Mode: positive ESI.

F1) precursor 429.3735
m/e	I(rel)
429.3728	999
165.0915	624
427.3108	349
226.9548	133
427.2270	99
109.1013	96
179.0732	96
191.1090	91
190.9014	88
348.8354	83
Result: Best ion formula, uncertain: C29H49O2+. Eluted at 8.9 min.

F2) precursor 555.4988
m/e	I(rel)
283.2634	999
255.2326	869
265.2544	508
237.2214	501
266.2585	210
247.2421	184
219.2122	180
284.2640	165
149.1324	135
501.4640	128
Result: Tentatively 11-(11-hydroxyhexadecanoyloxy)octadecanoic acid, CCCCCCCC(CCCCCCCCCC(=O)O)OC(=O)CCCCCCCCCC(O)CCCCC or a related isomer (C34H66O5, [M+H]+). Class: Fatty Acyls. Eluted at 8.9 min.
Peak assignments: 283.2634: C18H35O2+; 265.2544: C18H33O+; 255.2326: C16H31O2+; 247.2421: C18H31+; 237.2214: C16H29O+; 219.2122: C16H27+; 149.1324: C11H17+

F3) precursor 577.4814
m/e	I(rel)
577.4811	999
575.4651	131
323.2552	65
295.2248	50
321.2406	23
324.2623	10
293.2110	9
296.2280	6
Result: Best ion formula, uncertain: C34H66NaO5+. Eluted at 8.9 min.
Peak assignments: 577.4811: C34H66NaO5+ (precursor); 323.2552: C18H36NaO3+; 321.2406: C18H34NaO3+; 295.2248: C16H32NaO3+

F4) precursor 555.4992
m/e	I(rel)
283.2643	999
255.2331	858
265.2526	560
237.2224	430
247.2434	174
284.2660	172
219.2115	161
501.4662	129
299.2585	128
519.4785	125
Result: Tentatively 11-(11-hydroxyhexadecanoyloxy)octadecanoic acid, CCCCCCCC(CCCCCCCCCC(=O)O)OC(=O)CCCCCCCCCC(O)CCCCC or a related isomer (C34H66O5, [M+H]+). Eluted at 8.9 min.
Peak assignments: 519.4785: C34H63O3+ (loss of 2 H2O); 501.4662: C34H61O2+ (loss of 3 H2O); 299.2585: C18H35O3+; 283.2643: C18H35O2+; 265.2526: C18H33O+; 255.2331: C16H31O2+; 247.2434: C18H31+; 237.2224: C16H29O+; 219.2115: C16H27+

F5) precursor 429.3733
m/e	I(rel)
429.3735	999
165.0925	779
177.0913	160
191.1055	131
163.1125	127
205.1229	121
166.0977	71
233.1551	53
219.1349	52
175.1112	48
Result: Ion formula C29H49O2+; adduct and structure open. This scan alone may not settle the call. Eluted at 8.9 min.
Peak assignments: 429.3735: C29H49O2+ (precursor); 233.1551: C15H21O2+; 205.1229: C13H17O2+; 177.0913: C11H13O2+; 165.0925: C10H13O2+; 163.1125: C11H15O+

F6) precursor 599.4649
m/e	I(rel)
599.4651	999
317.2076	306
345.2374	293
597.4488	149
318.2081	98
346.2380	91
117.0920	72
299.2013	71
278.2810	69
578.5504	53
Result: Best ion formula, uncertain: C36H64NaO5+. This ion alone may not settle the call. Eluted at 8.9 min.

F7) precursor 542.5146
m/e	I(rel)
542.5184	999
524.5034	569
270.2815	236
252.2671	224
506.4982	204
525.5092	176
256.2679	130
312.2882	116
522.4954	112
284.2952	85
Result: C33H68NO4+; most likely C33H67NO4 as [M+H]+. No structure assigned. Eluted at 9.0 min.

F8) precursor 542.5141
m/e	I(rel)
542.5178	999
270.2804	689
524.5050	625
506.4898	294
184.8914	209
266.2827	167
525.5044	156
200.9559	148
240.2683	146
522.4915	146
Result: C33H68NO4+; most likely C33H67NO4 as [M+H]+. No structure assigned. Eluted at 9.0 min.

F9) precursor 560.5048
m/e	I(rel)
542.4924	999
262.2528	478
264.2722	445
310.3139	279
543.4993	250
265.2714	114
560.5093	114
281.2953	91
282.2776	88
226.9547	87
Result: Tentatively the lipid Cer 36:4;O2 (C36H65NO3, [M+H]+). This scan alone may not settle the call. Eluted at 9.0 min.
Peak assignments: 560.5093: C36H66NO3+ (precursor); 542.4924: C36H64NO2+ (loss of H2O); 262.2528: C18H32N+

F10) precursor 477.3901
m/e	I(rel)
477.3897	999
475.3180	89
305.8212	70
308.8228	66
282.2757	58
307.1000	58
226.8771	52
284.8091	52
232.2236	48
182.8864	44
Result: Best ion formula, uncertain: C28H54NaO4+. This ion alone may not settle the call. Eluted at 9.0 min.

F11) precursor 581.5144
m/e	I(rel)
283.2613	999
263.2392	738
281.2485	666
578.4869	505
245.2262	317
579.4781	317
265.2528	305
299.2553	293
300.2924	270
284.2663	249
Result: Best ion formula, uncertain: C36H69O5+. Eluted at 9.0 min.

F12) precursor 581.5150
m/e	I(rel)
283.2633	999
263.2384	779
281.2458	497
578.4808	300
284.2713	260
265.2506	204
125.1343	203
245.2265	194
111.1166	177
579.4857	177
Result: C36H69O5+; most likely C36H68O5 as [M+H]+. No structure assigned. Eluted at 9.0 min.

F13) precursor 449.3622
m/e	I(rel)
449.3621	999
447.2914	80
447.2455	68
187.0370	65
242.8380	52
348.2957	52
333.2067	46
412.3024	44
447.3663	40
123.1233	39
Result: Best ion formula, uncertain: C26H50NaO4+. This ion alone may not settle the call. Eluted at 9.0 min.

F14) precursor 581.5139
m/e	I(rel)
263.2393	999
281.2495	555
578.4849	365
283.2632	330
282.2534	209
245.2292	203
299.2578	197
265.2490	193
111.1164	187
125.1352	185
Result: C36H69O5+; most likely C36H68O5 as [M+H]+. No structure assigned. This scan alone may not settle the call. Eluted at 9.0 min.
Chance of each structure for C36H68O5 [M+H]+: 12-[(Z,12R)-12-hydroxyoctadec-9-enoyl]oxyoctadecanoic acid, CCCCCCC(O)CC=CCCCCCCCC(=O)OC(CCCCCC)CCCCCCCCCCC(=O)O: 12%; 10-[(E)-17-carboxyheptadec-6-en-9-yl]oxyoctadecanoic acid, CCCCCC=CCC(CCCCCCCCC(=O)O)OC(CCCCCCCC)CCCCCCCCC(=O)O: 3%; none of these: 85%
Peak assignments: 299.2578: C18H35O3+; 283.2632: C18H35O2+; 281.2495: C18H33O2+; 263.2393: C18H31O+; 111.1164: C8H15+

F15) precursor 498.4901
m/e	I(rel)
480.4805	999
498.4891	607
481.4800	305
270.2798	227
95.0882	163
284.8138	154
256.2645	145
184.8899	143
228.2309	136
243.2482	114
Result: C31H64NO3+; most likely C31H63NO3 as [M+H]+. No structure assigned. Class: Sphingolipids. Eluted at 9.0 min.
Peak assignments: 498.4891: C31H64NO3+ (precursor); 480.4805: C31H62NO2+ (loss of H2O); 270.2798: C17H36NO+; 256.2645: C16H34NO+

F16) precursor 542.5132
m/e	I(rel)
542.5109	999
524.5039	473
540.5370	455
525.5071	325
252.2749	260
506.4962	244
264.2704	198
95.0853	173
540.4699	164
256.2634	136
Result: Precursor loses H2O to 524.5039. By mass alone: 95.0853 C7H11+. No formula scored well. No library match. Eluted at 9.0 min.

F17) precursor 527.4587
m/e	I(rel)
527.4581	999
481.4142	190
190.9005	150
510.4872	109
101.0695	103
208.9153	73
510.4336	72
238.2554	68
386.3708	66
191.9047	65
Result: Precursor loses NH3 to 510.4336. No formula scored well. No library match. Eluted at 9.1 min.

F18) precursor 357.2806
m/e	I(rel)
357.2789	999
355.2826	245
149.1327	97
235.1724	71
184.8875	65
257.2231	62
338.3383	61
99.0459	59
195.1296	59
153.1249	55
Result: By mass alone: 149.1327 C11H17+. No formula scored well. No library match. Eluted at 9.1 min.

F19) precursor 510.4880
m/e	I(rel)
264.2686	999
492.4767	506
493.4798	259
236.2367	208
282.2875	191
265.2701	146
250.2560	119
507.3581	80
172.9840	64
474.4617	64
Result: Probably Cer 32:1;O2, C32H63NO3, as [M+H]+. Eluted at 9.1 min.
Peak assignments: 492.4767: C32H62NO2+ (loss of H2O); 264.2686: C18H34N+; 236.2367: C16H30N+

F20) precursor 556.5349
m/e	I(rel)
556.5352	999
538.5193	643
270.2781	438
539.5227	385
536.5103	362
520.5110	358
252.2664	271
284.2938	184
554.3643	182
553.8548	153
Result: No formula scored well. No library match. Eluted at 9.2 min.

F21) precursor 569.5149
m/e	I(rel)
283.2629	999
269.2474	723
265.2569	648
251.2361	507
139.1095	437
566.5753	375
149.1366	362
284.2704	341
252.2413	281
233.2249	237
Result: Best ion formula, uncertain: C35H69O5+. Eluted at 9.2 min.

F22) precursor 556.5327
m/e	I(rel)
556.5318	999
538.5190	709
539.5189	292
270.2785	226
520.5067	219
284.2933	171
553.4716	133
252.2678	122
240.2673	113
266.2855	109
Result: Ion formula C34H70NO4+; adduct and structure open. This scan alone may not settle the call. Eluted at 9.2 min.

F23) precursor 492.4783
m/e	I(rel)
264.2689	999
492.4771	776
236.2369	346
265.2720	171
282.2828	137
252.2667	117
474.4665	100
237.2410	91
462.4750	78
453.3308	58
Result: Ion formula C32H62NO2+; adduct and structure open. This scan alone may not settle the call. Eluted at 9.2 min.
Peak assignments: 492.4771: C32H62NO2+ (precursor); 474.4665: C32H60NO+ (loss of H2O); 264.2689: C18H34N+; 236.2369: C16H30N+

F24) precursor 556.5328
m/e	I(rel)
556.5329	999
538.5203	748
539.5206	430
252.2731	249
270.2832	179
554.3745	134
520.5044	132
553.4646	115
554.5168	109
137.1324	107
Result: Tentatively the lipid Cer 34:0;O3 (C34H69NO4, [M+H]+). Eluted at 9.2 min.

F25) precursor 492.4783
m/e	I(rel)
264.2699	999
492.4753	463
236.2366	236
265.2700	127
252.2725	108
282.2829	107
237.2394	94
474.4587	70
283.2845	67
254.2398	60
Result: Ion formula C32H62NO2+; adduct and structure open. This scan alone may not settle the call. Eluted at 9.2 min.
Peak assignments: 492.4753: C32H62NO2+ (precursor); 264.2699: C18H34N+; 236.2366: C16H30N+

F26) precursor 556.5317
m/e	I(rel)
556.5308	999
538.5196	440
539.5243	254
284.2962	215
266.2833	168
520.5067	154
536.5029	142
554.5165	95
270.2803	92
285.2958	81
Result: Ion formula C34H70NO4+; adduct and structure open. This scan alone may not settle the call. Eluted at 9.2 min.

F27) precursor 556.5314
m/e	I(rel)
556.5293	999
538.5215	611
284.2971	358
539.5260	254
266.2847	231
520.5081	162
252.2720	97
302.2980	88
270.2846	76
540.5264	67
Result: Probably Cer 34:0;O3, C34H69NO4, as [M+H]+. Eluted at 9.2 min.
Peak assignments: 556.5293: C34H70NO4+ (precursor); 538.5215: C34H68NO3+ (loss of H2O); 520.5081: C34H66NO2+ (loss of 2 H2O); 302.2980: C22H38+•; 284.2971: C18H38NO+; 266.2847: C18H36N+

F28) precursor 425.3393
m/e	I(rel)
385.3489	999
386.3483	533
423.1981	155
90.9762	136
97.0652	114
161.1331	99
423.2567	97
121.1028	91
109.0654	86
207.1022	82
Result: By mass alone: 161.1331 C12H17+, 109.0654 C7H9O+. No formula scored well. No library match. Eluted at 9.3 min.

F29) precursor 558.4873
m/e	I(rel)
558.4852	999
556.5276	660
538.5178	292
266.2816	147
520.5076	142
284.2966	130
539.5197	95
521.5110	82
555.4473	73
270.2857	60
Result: Ion formula C34H65NNaO3+; adduct and structure open. This ion alone may not settle the call. Eluted at 9.3 min.

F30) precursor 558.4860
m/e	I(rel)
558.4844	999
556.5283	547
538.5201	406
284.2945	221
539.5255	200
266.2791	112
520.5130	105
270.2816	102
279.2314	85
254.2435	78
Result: Ion formula C34H65NNaO3+; adduct and structure open. This ion alone may not settle the call. Eluted at 9.3 min.

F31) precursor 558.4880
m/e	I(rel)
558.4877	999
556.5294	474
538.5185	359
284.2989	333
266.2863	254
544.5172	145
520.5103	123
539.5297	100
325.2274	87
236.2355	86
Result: Best ion formula, uncertain: C34H65NNaO3+. This ion alone may not settle the call. Eluted at 9.3 min.

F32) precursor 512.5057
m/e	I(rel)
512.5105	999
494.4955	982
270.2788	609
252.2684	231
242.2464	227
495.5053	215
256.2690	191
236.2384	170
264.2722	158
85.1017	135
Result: Precursor loses H2O to 494.4955. Candidate ion formulas, none certain: C32H66NO3+ 0.95. Top candidate: [M+H]+ of C32H65NO3. Assuming C32H66NO3+: peaks explained: 494.4955 C32H64NO2+, 270.2788 C17H36NO+, 252.2684 C17H34N+, 236.2384 C16H30N+, 85.1017 C6H13+. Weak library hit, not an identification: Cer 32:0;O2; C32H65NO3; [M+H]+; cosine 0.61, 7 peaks. Eluted at 9.3 min.

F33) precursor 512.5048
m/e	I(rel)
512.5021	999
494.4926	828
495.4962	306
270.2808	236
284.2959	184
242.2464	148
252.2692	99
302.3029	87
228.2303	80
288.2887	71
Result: Ion formula C32H66NO3+; adduct and structure open. This scan alone may not settle the call. Eluted at 9.3 min.
Peak assignments: 512.5021: C32H66NO3+ (precursor); 494.4926: C32H64NO2+ (loss of H2O); 284.2959: C18H38NO+; 270.2808: C17H36NO+; 252.2692: C17H34N+

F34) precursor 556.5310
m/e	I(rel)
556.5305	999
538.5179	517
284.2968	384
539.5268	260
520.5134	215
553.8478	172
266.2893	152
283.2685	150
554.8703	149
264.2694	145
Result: C34H70NO4+; most likely C34H69NO4 as [M+H]+. No structure assigned. Eluted at 9.3 min.

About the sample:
Organism or sample type: Homo sapiens
Instrument: impact
Study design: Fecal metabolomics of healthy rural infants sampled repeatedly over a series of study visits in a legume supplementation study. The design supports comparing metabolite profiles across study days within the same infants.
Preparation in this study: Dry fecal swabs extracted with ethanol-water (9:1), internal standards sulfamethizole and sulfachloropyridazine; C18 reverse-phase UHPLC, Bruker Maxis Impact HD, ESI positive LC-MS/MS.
Run details: method: C18 reverse phase, ESI positive, Maxis Impact HD; time: day 24; material: feces; extract: ethanol-water (9:1); clinical group: healthy
Study: Malawi Legume Study
MassIVE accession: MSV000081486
